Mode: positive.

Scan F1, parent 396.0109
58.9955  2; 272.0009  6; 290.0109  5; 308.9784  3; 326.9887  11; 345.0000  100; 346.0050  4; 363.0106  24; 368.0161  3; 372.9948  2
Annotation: Tentative formulas, best first: C15H11FN3O5S2+ 0.22. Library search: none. Elutes at 2.4 min.

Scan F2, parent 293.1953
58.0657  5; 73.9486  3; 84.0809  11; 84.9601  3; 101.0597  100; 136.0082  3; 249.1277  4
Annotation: No confident formula. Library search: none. Elutes at 3.7 min.

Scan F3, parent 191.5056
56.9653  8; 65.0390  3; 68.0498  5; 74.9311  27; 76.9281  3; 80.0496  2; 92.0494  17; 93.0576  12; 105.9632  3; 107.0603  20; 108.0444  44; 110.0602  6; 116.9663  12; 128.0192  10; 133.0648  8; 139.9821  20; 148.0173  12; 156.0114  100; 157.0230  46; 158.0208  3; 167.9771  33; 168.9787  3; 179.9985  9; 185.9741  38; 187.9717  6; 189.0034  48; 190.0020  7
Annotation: No confident formula. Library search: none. Elutes at 2.8 min.

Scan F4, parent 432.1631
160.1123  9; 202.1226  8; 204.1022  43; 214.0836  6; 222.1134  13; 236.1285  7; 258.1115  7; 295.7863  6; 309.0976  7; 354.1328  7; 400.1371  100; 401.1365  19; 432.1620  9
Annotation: Likely formula C20H27NO8 ([M+Na]+, ion C20H27NNaO8+). This ion alone may not settle the call. Confidence 0.79. Elutes at 3.7 min.
Peak formulas, by exact mass: 160.1123: C11H14N+; 202.1226: C13H16NO+; 204.1022: C12H14NO2+; 214.0836: C11H13NNaO2+; 222.1134: C12H16NO3+; 236.1285: C13H18NO3+; 258.1115: C15H16NO3+; 309.0976: C15H17O7+; 400.1371: C19H23NNaO7+; 432.1620: precursor

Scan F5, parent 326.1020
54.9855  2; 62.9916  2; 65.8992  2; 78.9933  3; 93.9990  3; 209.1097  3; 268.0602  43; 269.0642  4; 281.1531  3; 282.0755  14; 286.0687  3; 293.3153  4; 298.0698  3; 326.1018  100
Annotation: Ion formula C18H16NO5+; adduct and structure open. This scan alone may not settle the call. Confidence 0.96. Elutes at 2.6 min.
Peak formulas, by exact mass: 268.0602: C15H10NO4+; 282.0755: C16H12NO4+; 298.0698: C16H12NO5+; 326.1018: precursor

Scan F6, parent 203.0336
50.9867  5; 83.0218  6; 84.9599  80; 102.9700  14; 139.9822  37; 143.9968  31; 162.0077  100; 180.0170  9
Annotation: Reads as calcium adduct ion (CaC5H11N2O4+). Confidence 0.66. Elutes at 2.7 min.

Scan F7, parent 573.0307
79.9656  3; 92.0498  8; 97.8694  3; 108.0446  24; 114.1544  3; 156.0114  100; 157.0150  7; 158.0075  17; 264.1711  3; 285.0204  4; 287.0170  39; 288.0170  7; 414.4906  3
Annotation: No confident formula. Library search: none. Elutes at 2.8 min.

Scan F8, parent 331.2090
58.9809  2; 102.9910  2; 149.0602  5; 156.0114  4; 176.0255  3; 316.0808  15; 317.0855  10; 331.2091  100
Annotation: Best ion formula, uncertain: C15H32NaO6+. This ion alone may not settle the call. Elutes at 3.4 min.

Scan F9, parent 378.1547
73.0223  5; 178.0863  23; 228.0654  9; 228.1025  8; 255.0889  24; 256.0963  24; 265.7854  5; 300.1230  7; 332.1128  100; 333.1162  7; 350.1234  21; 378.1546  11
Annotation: Best ion formula, uncertain: C19H24NO7+. This scan alone may not settle the call. Confidence 0.69. Elutes at 3.2 min.
Peak formulas, by exact mass: 178.0863: C10H12NO2+; 228.0654: C13H10NO3+; 228.1025: C14H14NO2+; 255.0889: C15H13NO3+•; 256.0963: C15H14NO3+; 300.1230: C17H18NO4+; 332.1128: C17H18NO6+; 350.1234: C17H20NO7+; 378.1546: precursor

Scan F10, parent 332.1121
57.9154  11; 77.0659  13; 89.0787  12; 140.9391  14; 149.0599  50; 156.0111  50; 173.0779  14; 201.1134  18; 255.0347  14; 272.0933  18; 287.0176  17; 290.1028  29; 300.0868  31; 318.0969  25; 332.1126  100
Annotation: Ion formula C17H18NO6+; adduct and structure open. This scan alone may not settle the call. Elutes at 3.3 min.

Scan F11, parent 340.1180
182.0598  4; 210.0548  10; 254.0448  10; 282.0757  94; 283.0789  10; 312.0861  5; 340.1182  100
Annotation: Best ion formula, uncertain: C19H18NO5+. Confidence 0.73. Elutes at 2.9 min.
Peak formulas, by exact mass: 210.0548: C13H8NO2+; 254.0448: C14H8NO4+; 282.0757: C16H12NO4+; 312.0861: C17H14NO5+; 340.1182: precursor

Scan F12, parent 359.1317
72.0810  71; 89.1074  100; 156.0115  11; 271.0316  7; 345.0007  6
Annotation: Tentative formulas, best first: C20H21ClFN2O+ 0.09. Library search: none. Elutes at 2.5 min.

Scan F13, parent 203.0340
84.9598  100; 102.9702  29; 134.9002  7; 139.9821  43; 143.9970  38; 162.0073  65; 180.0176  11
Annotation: Reads as calcium adduct ion (CaC5H11N2O4+). Confidence 0.66. Elutes at 3.2 min.

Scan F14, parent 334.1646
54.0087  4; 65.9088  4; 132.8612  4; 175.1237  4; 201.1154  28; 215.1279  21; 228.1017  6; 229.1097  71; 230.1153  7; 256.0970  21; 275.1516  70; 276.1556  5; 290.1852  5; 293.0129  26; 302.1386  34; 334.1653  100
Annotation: Best ion formula, uncertain: C18H24NO5+. Confidence 0.70. Elutes at 2.7 min.
Peak formulas, by exact mass: 201.1154: C13H15NO+•; 215.1279: C11H19O4+; 228.1017: C14H14NO2+; 229.1097: C14H15NO2+•; 256.0970: C15H14NO3+; 275.1516: C16H21NO3+•; 302.1386: C17H20NO4+; 334.1653: precursor

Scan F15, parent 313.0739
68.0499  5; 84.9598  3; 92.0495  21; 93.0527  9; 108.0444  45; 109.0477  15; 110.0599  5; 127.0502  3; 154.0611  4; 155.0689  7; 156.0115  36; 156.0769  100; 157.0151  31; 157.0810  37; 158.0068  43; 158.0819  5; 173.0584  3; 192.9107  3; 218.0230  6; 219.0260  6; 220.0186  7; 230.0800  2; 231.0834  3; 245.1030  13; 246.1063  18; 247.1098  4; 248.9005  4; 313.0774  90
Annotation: No confident formula. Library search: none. Elutes at 3.7 min.
